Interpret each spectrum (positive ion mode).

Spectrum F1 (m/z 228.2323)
strong (>30%): 228.2321 [C14H30NO+ precursor]
medium (5-30%): 88.0757 [C4H10NO+] 168.9251
weak (<5%): 57.0609 57.0701 [C4H9+] 60.0447 [C2H6NO+] 67.0545 [C5H7+] 69.0699 [C5H9+] 71.0857 [C5H11+] 74.0597 [C3H8NO+] 81.0697 [C6H9+] 83.0852 [C6H11+] 95.0855 [C7H11+] 97.1014 [C7H13+] 99.0801 [C6H11O+] 102.0913 [C5H12NO+] 109.1008 [C8H13+] 116.1067 [C6H14NO+] 130.1219 [C7H16NO+ (loss of C7H14)] 175.1486 182.9406 185.9274 186.9353 193.1572 196.9590 200.9490 203.9388 213.9568
Call: Tentatively Tetradecanamide, CCCCCCCCCCCCCC(N)=O or a related isomer (C14H29NO, [M+H]+). Class: Fatty Acyls. A better scan would help confirm this. Estimated probability 0.60. It comes off at 15.2 min. CE 32.
Ranked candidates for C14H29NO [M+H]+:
- Tetradecanamide, CCCCCCCCCCCCCC(N)=O 0.60
- other 0.40

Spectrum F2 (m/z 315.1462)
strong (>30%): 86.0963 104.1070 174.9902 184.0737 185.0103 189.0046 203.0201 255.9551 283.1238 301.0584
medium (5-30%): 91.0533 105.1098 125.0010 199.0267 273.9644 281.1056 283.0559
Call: Low-mass fragments fit 104.1070 C5H14NO+, 86.0963 C5H12N+. Often a marker: 104.1070 (choline); isomers are possible. It comes off at 15.4 min. CE 32.

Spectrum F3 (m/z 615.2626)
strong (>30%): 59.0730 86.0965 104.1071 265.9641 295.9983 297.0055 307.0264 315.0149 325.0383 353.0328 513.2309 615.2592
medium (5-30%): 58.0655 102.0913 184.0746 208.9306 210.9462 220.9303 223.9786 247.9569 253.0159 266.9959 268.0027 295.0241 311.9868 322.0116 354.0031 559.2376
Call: Low-mass fragments fit 104.1071 C5H14NO+, 102.0913 C5H12NO+, 86.0965 C5H12N+, 58.0655 C3H8N+. Often a marker: 104.1071 (choline); isomers are possible. It comes off at 15.4 min. CE 32.

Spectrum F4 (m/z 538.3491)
strong (>30%): 276.1192 [C10H18N3O6+] 538.3484 [C28H48N3O7+ precursor]
medium (5-30%): 104.1071 [C5H14NO+] 116.0707 [C5H10NO2+] 132.0769 [C4H10N3O2+] 170.0570 [C6H8N3O3+] 184.0724 [C7H10N3O3+] 228.0979 [C9H14N3O4+] 240.0981 [C10H14N3O4+] 246.1092 [C9H16N3O5+] 258.1089 [C10H16N3O5+] 520.3369 [C28H46N3O6+ (loss of H2O)]
weak (<5%): 80.0494 80.9476 81.0692 86.0959 90.0551 [C3H8NO2+] 98.0606 [C5H8NO+] 172.0726 [C6H10N3O3+] 194.0924 196.0732 210.0884 222.0879
Call: Ion formula probably C28H48N3O7+. Estimated probability 0.77. It comes off at 15.4 min. CE 32.

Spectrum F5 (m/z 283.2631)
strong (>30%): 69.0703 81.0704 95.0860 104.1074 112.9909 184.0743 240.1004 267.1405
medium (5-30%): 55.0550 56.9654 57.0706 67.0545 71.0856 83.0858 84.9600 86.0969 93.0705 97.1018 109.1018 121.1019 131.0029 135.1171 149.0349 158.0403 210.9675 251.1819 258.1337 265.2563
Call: Low-mass fragments fit 109.1018 C8H13+, 97.1018 C7H13+, 95.0860 C7H11+, 83.0858 C6H11+, 81.0704 C6H9+, 71.0856 C5H11+, 69.0703 C5H9+, 67.0545 C5H7+. The spectrum may be mixed. It comes off at 15.2 min. CE 32.

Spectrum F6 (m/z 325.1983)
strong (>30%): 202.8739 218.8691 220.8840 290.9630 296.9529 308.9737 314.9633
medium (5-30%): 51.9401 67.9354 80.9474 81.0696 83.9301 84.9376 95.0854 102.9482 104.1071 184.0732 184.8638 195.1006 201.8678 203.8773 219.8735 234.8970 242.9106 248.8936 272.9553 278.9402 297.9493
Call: Low-mass fragments fit 104.1071 C5H14NO+, 95.0854 C7H11+, 81.0696 C6H9+. Often a marker: 104.1071 (choline); isomers are possible. The spectrum may be mixed. It comes off at 15.4 min. CE 32.

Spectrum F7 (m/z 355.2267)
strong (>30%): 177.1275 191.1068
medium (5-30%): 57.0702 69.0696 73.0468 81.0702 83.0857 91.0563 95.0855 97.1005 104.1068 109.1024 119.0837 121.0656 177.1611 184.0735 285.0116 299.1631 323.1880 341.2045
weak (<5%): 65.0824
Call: Losses from the precursor: C4H8 to 299.1631. Formula candidates: C23H31O3+ (44% of fragment height). Assuming C23H31O3+: peaks explained: 191.1068 C12H15O2+, 177.1275 C12H17O+, 121.0656 C8H9O+, 97.1005 C7H13+, 95.0855 C7H11+, 83.0857 C6H11+, 81.0702 C6H9+, 69.0696 C5H9+, 57.0702 C4H9+. It comes off at 15.3 min. CE 32.

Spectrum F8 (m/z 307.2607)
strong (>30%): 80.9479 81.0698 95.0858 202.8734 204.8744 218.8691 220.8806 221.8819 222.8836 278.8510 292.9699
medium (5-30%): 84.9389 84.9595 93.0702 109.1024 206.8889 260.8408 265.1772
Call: Low-mass fragments fit 95.0858 C7H11+, 93.0702 C7H9+, 81.0698 C6H9+. The spectrum may be mixed. It comes off at 15.2 min. CE 32.

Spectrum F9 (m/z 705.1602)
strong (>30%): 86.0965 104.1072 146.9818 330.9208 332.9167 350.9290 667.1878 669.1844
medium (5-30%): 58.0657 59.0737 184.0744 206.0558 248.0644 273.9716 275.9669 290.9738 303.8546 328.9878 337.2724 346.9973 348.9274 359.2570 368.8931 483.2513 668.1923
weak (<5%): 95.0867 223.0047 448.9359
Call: Losses from the precursor: HCl to 669.1844. Low-mass fragments fit 104.1072 C5H14NO+, 86.0965 C5H12N+, 58.0657 C3H8N+. Often a marker: 104.1072 (choline); isomers are possible. It comes off at 15.3 min. CE 32.

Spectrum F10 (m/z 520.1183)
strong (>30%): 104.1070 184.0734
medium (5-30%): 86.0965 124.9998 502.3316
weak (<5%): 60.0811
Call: Low-mass fragments fit 104.1070 C5H14NO+, 86.0965 C5H12N+. Often a marker: 104.1070 (choline); isomers are possible. The spectrum may be mixed. It comes off at 15.5 min. CE 32.

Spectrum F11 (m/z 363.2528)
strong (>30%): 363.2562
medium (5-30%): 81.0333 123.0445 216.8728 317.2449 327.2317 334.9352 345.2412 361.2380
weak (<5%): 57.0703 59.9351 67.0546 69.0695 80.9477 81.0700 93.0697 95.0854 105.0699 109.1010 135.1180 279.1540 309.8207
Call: Losses from the precursor: 2 H2O to 327.2317. Low-mass fragments fit 123.0445 C7H7O2+, 109.1010 C8H13+, 105.0699 C8H9+, 95.0854 C7H11+, 93.0697 C7H9+, 81.0700 C6H9+, 81.0333 C5H5O+, 69.0695 C5H9+, 67.0546 C5H7+, 57.0703 C4H9+. It comes off at 15.4 min. CE 32.

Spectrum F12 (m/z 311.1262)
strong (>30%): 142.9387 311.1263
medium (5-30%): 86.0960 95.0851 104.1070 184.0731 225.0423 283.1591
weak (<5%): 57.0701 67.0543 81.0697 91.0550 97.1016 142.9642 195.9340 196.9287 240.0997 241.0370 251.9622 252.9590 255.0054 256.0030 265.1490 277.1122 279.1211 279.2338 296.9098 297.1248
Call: Low-mass fragments fit 104.1070 C5H14NO+, 95.0851 C7H11+, 86.0960 C5H12N+, 81.0697 C6H9+, 67.0543 C5H7+, 57.0701 C4H9+. Often a marker: 104.1070 (choline); isomers are possible. The spectrum may be mixed. It comes off at 15.4 min. CE 32.

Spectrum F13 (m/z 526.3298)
strong (>30%): 86.0965 [C5H12N+] 526.3298 [C28H49NO6P+ precursor]
medium (5-30%): 71.0731 91.0545 [C7H7+] 104.1070 [C5H14NO+] 125.0000 [C2H6O4P+] 163.0155 [C5H8O4P+] 181.0261 [C5H10O5P+] 184.0735 [C5H15NO4P+]
weak (<5%): 56.0498 62.0603 67.0543 [C5H7+] 79.0544 [C6H7+] 81.0699 [C6H9+] 93.0699 [C7H9+] 95.0854 [C7H11+] 98.9846 105.0700 [C8H9+] 107.0849 117.0702 119.0854 [C9H11+] 131.0855 133.1014 137.0000 235.0359 385.2747 [C25H37O3+] 467.2689
Call: A weak lead: LPC 20:4, C28H50NO7P, [M+H-H2O]+. Another ion of the same compound would help confirm this. Estimated probability 0.51. It comes off at 15.5 min. CE 32.

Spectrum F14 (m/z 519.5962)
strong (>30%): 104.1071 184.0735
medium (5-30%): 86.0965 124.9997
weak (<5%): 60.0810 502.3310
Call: Low-mass fragments fit 104.1071 C5H14NO+, 86.0965 C5H12N+. Often a marker: 104.1071 (choline); isomers are possible. The spectrum may be mixed. It comes off at 15.5 min. CE 32.

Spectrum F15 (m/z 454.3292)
strong (>30%): 104.1070 [C5H14NO+] 454.3320 [C22H49NO6P+ precursor]
medium (5-30%): 80.9477 86.0967 [C5H12N+] 125.0004 [C2H6O4P+] 184.0737 [C5H15NO4P+]
weak (<5%): 138.0936 274.1537
Call: Probably LPC O-14:0, C22H48NO6P, as [M+H]+. Estimated probability 0.80. It comes off at 15.4 min. CE 32.

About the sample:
Source: Homo sapiens
Acquired on: Thermo Q Exactive HF-X Orbitrap
Material: NIST SRM 1950 blood plasma
Run type: standard
Sample: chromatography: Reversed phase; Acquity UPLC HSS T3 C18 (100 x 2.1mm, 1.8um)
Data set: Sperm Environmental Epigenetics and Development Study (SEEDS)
